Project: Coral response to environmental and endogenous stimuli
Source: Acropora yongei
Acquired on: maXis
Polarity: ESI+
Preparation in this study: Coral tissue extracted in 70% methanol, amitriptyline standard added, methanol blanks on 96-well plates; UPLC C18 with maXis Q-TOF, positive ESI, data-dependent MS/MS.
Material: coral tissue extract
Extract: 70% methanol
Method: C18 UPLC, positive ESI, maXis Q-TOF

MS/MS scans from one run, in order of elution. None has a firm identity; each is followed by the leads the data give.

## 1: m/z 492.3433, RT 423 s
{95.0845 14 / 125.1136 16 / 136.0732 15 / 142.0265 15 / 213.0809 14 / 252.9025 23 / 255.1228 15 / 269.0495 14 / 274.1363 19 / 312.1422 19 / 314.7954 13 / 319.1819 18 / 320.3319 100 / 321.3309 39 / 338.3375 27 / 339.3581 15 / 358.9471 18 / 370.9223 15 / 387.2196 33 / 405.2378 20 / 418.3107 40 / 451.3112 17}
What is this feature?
Tentative composition C25H51NO6P+. This scan alone may not settle the call.

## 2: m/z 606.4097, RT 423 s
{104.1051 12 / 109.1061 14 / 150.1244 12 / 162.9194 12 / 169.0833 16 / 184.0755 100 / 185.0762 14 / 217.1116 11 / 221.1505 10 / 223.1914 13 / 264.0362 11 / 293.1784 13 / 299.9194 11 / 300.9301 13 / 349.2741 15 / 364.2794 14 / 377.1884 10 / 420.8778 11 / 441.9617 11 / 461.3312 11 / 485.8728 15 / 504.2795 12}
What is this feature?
Tentative composition C31H61NO8P+. This scan alone may not settle the call.

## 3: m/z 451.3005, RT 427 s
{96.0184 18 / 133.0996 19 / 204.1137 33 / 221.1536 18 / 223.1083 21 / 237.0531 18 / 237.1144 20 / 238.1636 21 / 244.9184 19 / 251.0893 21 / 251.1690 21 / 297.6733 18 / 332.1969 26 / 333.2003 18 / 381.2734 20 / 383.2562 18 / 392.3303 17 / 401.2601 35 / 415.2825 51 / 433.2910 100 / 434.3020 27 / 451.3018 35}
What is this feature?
Tentative composition C24H44NaO6+. This scan alone may not settle the call.
Peak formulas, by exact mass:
- 237.1144: C13H17O4+
- 251.0893: C11H16NaO5+
- 333.2003: C18H30NaO4+
- 433.2910: C24H42NaO5+ (H2O lost)
- 451.3018: precursor

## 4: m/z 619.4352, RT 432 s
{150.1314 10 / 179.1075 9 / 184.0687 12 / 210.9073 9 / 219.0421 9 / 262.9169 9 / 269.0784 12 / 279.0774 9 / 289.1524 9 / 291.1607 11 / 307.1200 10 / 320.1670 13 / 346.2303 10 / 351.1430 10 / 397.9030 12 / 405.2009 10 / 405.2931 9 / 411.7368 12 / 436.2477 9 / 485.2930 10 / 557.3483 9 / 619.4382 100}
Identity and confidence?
Tentative composition C33H64O8P+. Another ion of the same compound would help confirm this.

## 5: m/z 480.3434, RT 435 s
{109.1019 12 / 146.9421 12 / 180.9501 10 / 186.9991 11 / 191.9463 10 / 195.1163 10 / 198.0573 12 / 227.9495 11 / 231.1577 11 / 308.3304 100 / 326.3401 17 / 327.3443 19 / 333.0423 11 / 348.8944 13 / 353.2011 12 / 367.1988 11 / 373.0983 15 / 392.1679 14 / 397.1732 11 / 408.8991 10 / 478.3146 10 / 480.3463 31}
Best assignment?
Tentative composition C24H51NO6P+. This scan alone may not settle the call.

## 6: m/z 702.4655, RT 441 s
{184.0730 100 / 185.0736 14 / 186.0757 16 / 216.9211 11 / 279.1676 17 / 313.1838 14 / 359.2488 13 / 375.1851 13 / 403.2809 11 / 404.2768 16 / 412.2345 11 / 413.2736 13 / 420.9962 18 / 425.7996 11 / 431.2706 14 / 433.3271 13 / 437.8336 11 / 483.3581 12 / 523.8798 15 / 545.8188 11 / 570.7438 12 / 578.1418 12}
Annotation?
Tentative composition C37H69NO9P+. This scan alone may not settle the call.

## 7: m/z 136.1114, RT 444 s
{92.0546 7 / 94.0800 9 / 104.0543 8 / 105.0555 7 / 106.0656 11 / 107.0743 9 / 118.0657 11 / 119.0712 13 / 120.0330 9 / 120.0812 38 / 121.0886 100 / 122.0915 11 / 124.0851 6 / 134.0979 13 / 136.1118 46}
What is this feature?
Tentative composition C9H14N+. This scan alone may not settle the call.
Peak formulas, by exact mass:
- 106.0656: C7H8N+ (C2H6 lost)
- 120.0812: C8H10N+ (CH4 lost)
- 136.1118: precursor

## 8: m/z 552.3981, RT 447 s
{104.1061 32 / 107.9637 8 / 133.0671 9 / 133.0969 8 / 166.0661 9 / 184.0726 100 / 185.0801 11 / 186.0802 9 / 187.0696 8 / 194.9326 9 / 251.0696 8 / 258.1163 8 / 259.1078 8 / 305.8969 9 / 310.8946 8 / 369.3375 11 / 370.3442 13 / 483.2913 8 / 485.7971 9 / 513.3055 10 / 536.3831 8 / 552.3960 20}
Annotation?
A weak lead: LPC 20:0, C28H58NO7P, [M+H]+.
Peak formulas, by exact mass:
- 104.1061: C5H14NO+
- 166.0661: C12H8N+
- 184.0726: C5H15NO4P+
- 185.0801: C9H13O4+
- 259.1078: C12H20O4P+
- 369.3375: C23H45O3+
- 552.3960: precursor
